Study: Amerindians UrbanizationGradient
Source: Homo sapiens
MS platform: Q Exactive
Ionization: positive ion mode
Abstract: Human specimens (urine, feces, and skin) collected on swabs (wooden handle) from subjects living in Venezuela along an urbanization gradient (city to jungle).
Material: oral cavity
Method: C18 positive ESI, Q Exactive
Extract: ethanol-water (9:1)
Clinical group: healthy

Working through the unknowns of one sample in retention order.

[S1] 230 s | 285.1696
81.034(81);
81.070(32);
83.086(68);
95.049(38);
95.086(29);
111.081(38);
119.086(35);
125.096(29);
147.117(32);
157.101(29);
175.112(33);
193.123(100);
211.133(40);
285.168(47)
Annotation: Ion C15H25O5+, likely [M+H]+ of C15H24O5; structure open.
Annotated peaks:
m/z 81.034 C5H5O+
m/z 81.070 C6H9+
m/z 83.086 C6H11+
m/z 95.049 C6H7O+
m/z 95.086 C7H11+
m/z 111.081 C7H11O+
m/z 119.086 C9H11+
m/z 147.117 C11H15+
m/z 157.101 C12H13+
m/z 175.112 C12H15O+
m/z 193.123 C12H17O2+ (C3H8O3 lost)
m/z 211.133 C12H19O3+ (C3H6O2 lost)
m/z 285.168 C15H25O5+ precursor
Possible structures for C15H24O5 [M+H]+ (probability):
O=C(CCCCCCCc1ccco1)OCC(O)CO (in silico): 0.11
CCC=CCC1C(=O)CCC1CC(=O)OCC(O)CO: 0.10
something else: 0.79

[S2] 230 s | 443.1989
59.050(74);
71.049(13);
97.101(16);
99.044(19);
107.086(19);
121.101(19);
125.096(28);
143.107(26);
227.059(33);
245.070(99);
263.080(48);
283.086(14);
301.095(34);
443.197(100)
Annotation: Small ions: 107.086 C8H11+, 97.101 C7H13+, 59.050 C3H7O+. No formula scored well. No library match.

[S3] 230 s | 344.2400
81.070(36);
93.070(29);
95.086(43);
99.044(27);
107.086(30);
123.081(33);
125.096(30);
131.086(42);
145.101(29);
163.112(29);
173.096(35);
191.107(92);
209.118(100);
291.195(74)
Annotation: Tentative composition C16H35NNaO5+. Another ion of the same compound would help confirm this.
Annotated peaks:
m/z 81.070 C6H9+
m/z 93.070 C7H9+
m/z 95.086 C7H11+
m/z 99.044 C5H7O2+
m/z 107.086 C8H11+
m/z 123.081 C8H11O+
m/z 131.086 C10H11+
m/z 145.101 C11H13+
m/z 163.112 C11H15O+

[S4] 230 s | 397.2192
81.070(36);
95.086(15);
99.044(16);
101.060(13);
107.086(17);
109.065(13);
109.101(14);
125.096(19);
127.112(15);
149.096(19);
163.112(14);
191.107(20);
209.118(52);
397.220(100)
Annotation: Tentative composition C21H33O7+. Another ion of the same compound would help confirm this.
Annotated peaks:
m/z 81.070 C6H9+
m/z 95.086 C7H11+
m/z 99.044 C5H7O2+
m/z 101.060 C5H9O2+
m/z 107.086 C8H11+
m/z 109.065 C7H9O+
m/z 109.101 C8H13+
m/z 127.112 C8H15O+
m/z 149.096 C10H13O+
m/z 163.112 C11H15O+
m/z 191.107 C12H15O2+
m/z 209.118 C12H17O3+
m/z 397.220 C21H33O7+ precursor

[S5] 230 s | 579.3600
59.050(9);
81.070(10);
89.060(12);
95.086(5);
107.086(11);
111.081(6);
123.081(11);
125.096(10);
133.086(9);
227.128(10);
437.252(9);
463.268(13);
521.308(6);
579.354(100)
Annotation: Small ions: 107.086 C8H11+, 95.086 C7H11+, 89.060 C4H9O2+, 81.070 C6H9+, 59.050 C3H7O+. No formula scored well. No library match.

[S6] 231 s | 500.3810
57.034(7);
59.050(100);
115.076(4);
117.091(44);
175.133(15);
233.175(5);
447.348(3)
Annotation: Likely PPG (8), CC(O)COC(C)COC(C)COC(C)COC(C)COC(C)COC(C)COC(C)CO (C24H50O9, [M+NH4]+).
Annotated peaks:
m/z 57.034 C3H5O+
m/z 59.050 C3H7O+
m/z 117.091 C6H13O2+
m/z 175.133 C9H19O3+
m/z 233.175 C12H25O4+
Possible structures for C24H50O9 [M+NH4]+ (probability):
PPG (8), CC(O)COC(C)COC(C)COC(C)COC(C)COC(C)COC(C)COC(C)CO: 0.72
CC(O)COC(C)COC(C)COC(C)COCC(C)OCC(C)OCC(C)OCC(C)O: 0.06
something else: 0.22

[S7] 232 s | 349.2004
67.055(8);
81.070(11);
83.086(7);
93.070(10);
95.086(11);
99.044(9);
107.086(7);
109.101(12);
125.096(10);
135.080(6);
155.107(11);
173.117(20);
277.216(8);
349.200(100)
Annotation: Tentative composition C18H30NaO5+.
Annotated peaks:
m/z 67.055 C5H7+
m/z 81.070 C6H9+
m/z 83.086 C6H11+
m/z 93.070 C7H9+
m/z 95.086 C7H11+
m/z 99.044 C5H7O2+
m/z 107.086 C8H11+
m/z 109.101 C8H13+
m/z 135.080 C9H11O+
m/z 155.107 C9H15O2+
m/z 173.117 C9H17O3+
m/z 349.200 C18H30NaO5+ precursor

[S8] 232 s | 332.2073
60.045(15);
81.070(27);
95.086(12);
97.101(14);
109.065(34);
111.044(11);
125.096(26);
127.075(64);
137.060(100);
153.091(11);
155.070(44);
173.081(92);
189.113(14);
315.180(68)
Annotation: The ion is C16H30NO6+. This scan alone may not settle the call.
Annotated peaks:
m/z 81.070 C6H9+
m/z 95.086 C7H11+
m/z 97.101 C7H13+
m/z 109.065 C7H9O+
m/z 111.044 C6H7O2+
m/z 127.075 C7H11O2+
m/z 137.060 C8H9O2+
m/z 153.091 C9H13O2+
m/z 155.070 C8H11O3+
m/z 173.081 C8H13O4+
m/z 189.113 C9H17O4+
m/z 315.180 C16H27O6+ (NH3 lost)

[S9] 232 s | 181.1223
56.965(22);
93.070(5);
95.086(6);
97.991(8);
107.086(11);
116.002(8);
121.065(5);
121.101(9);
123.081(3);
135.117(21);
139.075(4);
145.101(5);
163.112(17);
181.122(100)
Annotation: Tentatively Dihydroactinidiolide, CC1(C)CCCC2(C)OC(=O)C=C12 (C11H16O2, [M+H]+).
Annotated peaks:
m/z 93.070 C7H9+ (C4H8O2 lost)
m/z 95.086 C7H11+ (C4H6O2 lost)
m/z 107.086 C8H11+ (C3H6O2 lost)
m/z 121.065 C8H9O+ (C3H8O lost)
m/z 123.081 C8H11O+ (C3H6O lost)
m/z 135.117 C10H15+ (CH2O2 lost)
m/z 139.075 C8H11O2+ (C3H6 lost)
m/z 145.101 C11H13+ (2 H2O lost)
m/z 163.112 C11H15O+ (H2O lost)
m/z 181.122 C11H17O2+ precursor
Possible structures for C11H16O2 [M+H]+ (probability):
Dihydroactinidiolide, CC1(C)CCCC2(C)OC(=O)C=C12: 0.53
6,6,8-trimethyl-2-oxabicyclo[3.3.1]non-7-en-3-one, CC1=CC(C)(C)C2CC(=O)OC1C2: 0.03
5-(but-3-en-1-yl)-3-propylfuran-2(5H)-one, C=CCCC1C=C(CCC)C(=O)O1: 0.03
something else: 0.41

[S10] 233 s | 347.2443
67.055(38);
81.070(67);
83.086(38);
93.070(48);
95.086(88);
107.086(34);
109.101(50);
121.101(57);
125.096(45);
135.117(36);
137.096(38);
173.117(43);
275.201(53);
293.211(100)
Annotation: A weak lead: FA 18:1;O4, C18H34O6, [M+H]+.
Annotated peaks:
m/z 67.055 C5H7+
m/z 81.070 C6H9+
m/z 83.086 C6H11+
m/z 93.070 C7H9+
m/z 95.086 C7H11+
m/z 107.086 C8H11+
m/z 109.101 C8H13+
m/z 135.117 C10H15+
m/z 137.096 C9H13O+
m/z 173.117 C9H17O3+
m/z 275.201 C18H27O2+ (H8O4 lost)
m/z 293.211 C18H29O3+ (3 H2O lost)

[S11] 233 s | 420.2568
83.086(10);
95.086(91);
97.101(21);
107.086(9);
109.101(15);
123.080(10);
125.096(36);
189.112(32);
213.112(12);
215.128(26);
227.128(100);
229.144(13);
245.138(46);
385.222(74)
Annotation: Tentative composition C20H38NO8+.
Annotated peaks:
m/z 83.086 C6H11+
m/z 95.086 C7H11+
m/z 97.101 C7H13+
m/z 107.086 C8H11+
m/z 109.101 C8H13+
m/z 123.080 C8H11O+
m/z 189.112 C9H17O4+
m/z 213.112 C11H17O4+
m/z 215.128 C11H19O4+
m/z 227.128 C12H19O4+
m/z 229.144 C12H21O4+
m/z 245.138 C12H21O5+
m/z 385.222 C20H33O7+ (H2O + NH3 lost)

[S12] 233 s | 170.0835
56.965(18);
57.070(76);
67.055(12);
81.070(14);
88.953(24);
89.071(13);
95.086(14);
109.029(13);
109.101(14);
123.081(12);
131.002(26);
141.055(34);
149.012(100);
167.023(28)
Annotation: Small ions: 67.055 C5H7+, 57.070 C4H9+. No formula scored well. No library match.

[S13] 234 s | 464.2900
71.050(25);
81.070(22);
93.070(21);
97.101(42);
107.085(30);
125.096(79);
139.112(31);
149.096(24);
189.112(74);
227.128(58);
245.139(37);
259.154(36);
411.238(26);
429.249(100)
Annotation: Small ions: 107.085 C8H11+, 97.101 C7H13+, 93.070 C7H9+, 81.070 C6H9+, 71.050 C4H7O+. No formula scored well. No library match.

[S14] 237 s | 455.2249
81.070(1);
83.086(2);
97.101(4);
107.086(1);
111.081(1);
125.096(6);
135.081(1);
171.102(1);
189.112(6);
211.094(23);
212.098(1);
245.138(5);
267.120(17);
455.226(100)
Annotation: Tentative composition C21H36NaO9+.
Annotated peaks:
m/z 83.086 C6H11+
m/z 97.101 C7H13+
m/z 107.086 C8H11+
m/z 171.102 C9H15O3+
m/z 189.112 C9H17O4+
m/z 211.094 C9H16NaO4+
m/z 245.138 C12H21O5+
m/z 267.120 C12H20NaO5+
m/z 455.226 C21H36NaO9+ precursor

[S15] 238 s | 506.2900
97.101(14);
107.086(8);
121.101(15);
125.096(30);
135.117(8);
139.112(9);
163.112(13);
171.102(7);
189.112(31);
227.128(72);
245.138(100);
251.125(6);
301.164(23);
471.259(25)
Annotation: Small ions: 135.117 C10H15+, 107.086 C8H11+, 97.101 C7H13+. No formula scored well. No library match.

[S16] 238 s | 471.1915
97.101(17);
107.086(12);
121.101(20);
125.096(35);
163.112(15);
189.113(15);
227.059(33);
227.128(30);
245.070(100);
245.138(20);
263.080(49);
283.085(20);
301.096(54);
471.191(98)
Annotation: Small ions: 107.086 C8H11+, 97.101 C7H13+. Candidate ion formulas, none certain: C28H27N2O5+ 0.08. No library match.

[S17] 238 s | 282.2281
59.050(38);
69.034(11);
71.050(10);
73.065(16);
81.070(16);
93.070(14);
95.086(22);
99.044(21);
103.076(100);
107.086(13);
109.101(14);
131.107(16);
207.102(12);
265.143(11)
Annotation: Small ions: 81.070 C6H9+, 71.050 C4H7O+, 69.034 C4H5O+, 59.050 C3H7O+. No formula scored well. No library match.

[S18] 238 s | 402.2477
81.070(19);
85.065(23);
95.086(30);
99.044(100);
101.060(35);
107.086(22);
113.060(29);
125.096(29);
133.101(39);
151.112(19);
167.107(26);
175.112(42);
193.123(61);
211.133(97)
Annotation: Ion C20H36NO7+, likely [M+NH4]+ of C20H32O7; structure open.
Annotated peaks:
m/z 81.070 C6H9+
m/z 85.065 C5H9O+
m/z 95.086 C7H11+
m/z 99.044 C5H7O2+
m/z 101.060 C5H9O2+
m/z 107.086 C8H11+
m/z 113.060 C6H9O2+
m/z 133.101 C10H13+
m/z 151.112 C10H15O+
m/z 167.107 C10H15O2+
m/z 175.112 C12H15O+
m/z 193.123 C12H17O2+
m/z 211.133 C12H19O3+

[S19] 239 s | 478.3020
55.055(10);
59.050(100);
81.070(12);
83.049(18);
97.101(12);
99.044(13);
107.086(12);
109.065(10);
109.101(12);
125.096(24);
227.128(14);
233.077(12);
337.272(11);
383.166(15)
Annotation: Ion C23H44NO9+, likely [M+NH4]+ of C23H40O9; structure open.
Annotated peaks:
m/z 55.055 C4H7+
m/z 59.050 C3H7O+
m/z 81.070 C6H9+
m/z 83.049 C5H7O+
m/z 97.101 C7H13+
m/z 99.044 C5H7O2+
m/z 107.086 C8H11+
m/z 109.065 C7H9O+
m/z 109.101 C8H13+
m/z 227.128 C12H19O4+
m/z 337.272 C21H37O3+

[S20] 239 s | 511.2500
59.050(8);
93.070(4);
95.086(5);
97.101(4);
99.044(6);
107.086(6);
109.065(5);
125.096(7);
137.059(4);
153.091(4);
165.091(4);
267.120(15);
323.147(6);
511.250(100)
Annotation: Tentative composition C24H40NaO10+. This scan alone may not settle the call.
Annotated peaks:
m/z 59.050 C3H7O+
m/z 93.070 C7H9+
m/z 95.086 C7H11+
m/z 97.101 C7H13+
m/z 99.044 C5H7O2+
m/z 107.086 C8H11+
m/z 109.065 C7H9O+
m/z 137.059 C8H9O2+
m/z 153.091 C9H13O2+
m/z 165.091 C10H13O2+
m/z 267.120 C12H20NaO5+
m/z 323.147 C15H24NaO6+
m/z 511.250 C24H40NaO10+ precursor

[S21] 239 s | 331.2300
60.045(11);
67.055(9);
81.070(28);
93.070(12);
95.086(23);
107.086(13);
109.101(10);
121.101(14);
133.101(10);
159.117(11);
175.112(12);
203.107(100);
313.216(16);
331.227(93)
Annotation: Tentative composition C21H31O3+.
Annotated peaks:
m/z 67.055 C5H7+
m/z 81.070 C6H9+
m/z 93.070 C7H9+
m/z 95.086 C7H11+
m/z 107.086 C8H11+
m/z 109.101 C8H13+
m/z 133.101 C10H13+
m/z 159.117 C12H15+
m/z 175.112 C12H15O+
m/z 203.107 C13H15O2+
m/z 313.216 C21H29O2+ (H2O lost)
m/z 331.227 C21H31O3+ precursor

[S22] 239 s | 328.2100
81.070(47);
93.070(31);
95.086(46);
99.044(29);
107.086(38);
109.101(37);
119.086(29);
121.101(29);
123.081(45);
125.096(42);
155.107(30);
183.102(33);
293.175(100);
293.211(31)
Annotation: Tentative composition C17H30NO5+.
Annotated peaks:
m/z 81.070 C6H9+
m/z 93.070 C7H9+
m/z 95.086 C7H11+
m/z 99.044 C5H7O2+
m/z 107.086 C8H11+
m/z 109.101 C8H13+
m/z 119.086 C9H11+
m/z 123.081 C8H11O+
m/z 155.107 C9H15O2+
m/z 183.102 C10H15O3+
m/z 293.175 C17H25O4+ (H2O + NH3 lost)

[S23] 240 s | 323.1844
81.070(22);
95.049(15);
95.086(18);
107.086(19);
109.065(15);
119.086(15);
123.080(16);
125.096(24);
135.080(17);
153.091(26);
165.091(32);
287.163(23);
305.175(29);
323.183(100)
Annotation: Tentative composition C18H27O5+. This scan alone may not settle the call.
Annotated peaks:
m/z 81.070 C6H9+
m/z 95.049 C6H7O+
m/z 95.086 C7H11+
m/z 107.086 C8H11+
m/z 109.065 C7H9O+
m/z 119.086 C9H11+
m/z 123.080 C8H11O+
m/z 135.080 C9H11O+
m/z 153.091 C9H13O2+
m/z 165.091 C10H13O2+
m/z 287.163 C18H23O3+ (2 H2O lost)
m/z 305.175 C18H25O4+ (H2O lost)
m/z 323.183 C18H27O5+ precursor

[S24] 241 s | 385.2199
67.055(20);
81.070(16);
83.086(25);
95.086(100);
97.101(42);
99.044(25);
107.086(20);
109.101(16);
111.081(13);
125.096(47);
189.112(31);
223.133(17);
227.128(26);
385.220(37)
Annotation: Tentative composition C20H33O7+. Another ion of the same compound would help confirm this.
Annotated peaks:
m/z 67.055 C5H7+
m/z 81.070 C6H9+
m/z 83.086 C6H11+
m/z 95.086 C7H11+
m/z 97.101 C7H13+
m/z 99.044 C5H7O2+
m/z 107.086 C8H11+
m/z 109.101 C8H13+
m/z 111.081 C7H11O+
m/z 189.112 C9H17O4+
m/z 223.133 C13H19O3+
m/z 227.128 C12H19O4+
m/z 385.220 C20H33O7+ precursor

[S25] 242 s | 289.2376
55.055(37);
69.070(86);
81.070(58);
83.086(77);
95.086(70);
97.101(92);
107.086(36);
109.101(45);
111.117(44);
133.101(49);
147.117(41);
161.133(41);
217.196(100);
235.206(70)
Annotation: Ion C16H33O4+, likely [M+H]+ of C16H32O4; structure open.
Annotated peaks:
m/z 55.055 C4H7+
m/z 69.070 C5H9+
m/z 81.070 C6H9+
m/z 83.086 C6H11+
m/z 95.086 C7H11+
m/z 97.101 C7H13+
m/z 107.086 C8H11+
m/z 109.101 C8H13+
m/z 111.117 C8H15+
m/z 133.101 C10H13+
m/z 147.117 C11H15+
m/z 217.196 C16H25+ (H8O4 lost)
m/z 235.206 C16H27O+ (3 H2O lost)
Possible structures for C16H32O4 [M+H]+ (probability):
10,16-dihydroxyhexadecanoic acid, O=C(O)CCCCCCCCC(O)CCCCCCO: 0.13
9,16-dihydroxy-palmitic acid, O=C(O)CCCCCCCC(O)CCCCCCCO: 0.05
11,16-dihydroxyhexadecanoic acid, O=C(O)CCCCCCCCCC(O)CCCCCO: 0.03
something else: 0.79

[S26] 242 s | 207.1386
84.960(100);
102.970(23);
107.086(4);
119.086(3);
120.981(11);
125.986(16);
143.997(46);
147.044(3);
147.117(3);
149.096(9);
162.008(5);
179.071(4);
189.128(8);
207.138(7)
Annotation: The ion is C13H19O2+. This scan alone may not settle the call. Much of the strong signal is not assigned to this ion.

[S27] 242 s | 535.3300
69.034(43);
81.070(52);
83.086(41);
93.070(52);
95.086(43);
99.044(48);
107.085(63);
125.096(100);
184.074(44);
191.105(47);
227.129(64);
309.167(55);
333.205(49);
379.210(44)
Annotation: Small ions: 107.085 C8H11+, 95.086 C7H11+, 93.070 C7H9+, 83.086 C6H11+, 81.070 C6H9+, 69.034 C4H5O+. No formula scored well. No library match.

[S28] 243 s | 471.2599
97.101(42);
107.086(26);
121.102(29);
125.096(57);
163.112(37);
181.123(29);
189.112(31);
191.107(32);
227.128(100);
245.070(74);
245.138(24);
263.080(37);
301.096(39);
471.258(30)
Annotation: Ion C24H39O9+, likely [M+H]+ of C24H38O9; structure open.
Annotated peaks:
m/z 97.101 C7H13+
m/z 107.086 C8H11+
m/z 163.112 C11H15O+
m/z 181.123 C11H17O2+
m/z 189.112 C9H17O4+
m/z 191.107 C12H15O2+
m/z 227.128 C12H19O4+
m/z 245.138 C12H21O5+
m/z 471.258 C24H39O9+ precursor

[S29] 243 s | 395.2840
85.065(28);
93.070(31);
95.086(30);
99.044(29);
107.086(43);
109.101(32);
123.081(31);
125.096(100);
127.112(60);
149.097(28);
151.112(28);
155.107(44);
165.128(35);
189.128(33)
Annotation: Small ions: 151.112 C10H15O+, 149.097 C10H13O+, 109.101 C8H13+, 107.086 C8H11+, 95.086 C7H11+, 93.070 C7H9+. Candidate ion formulas, none certain: C20H43O5S+ 0.14. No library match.
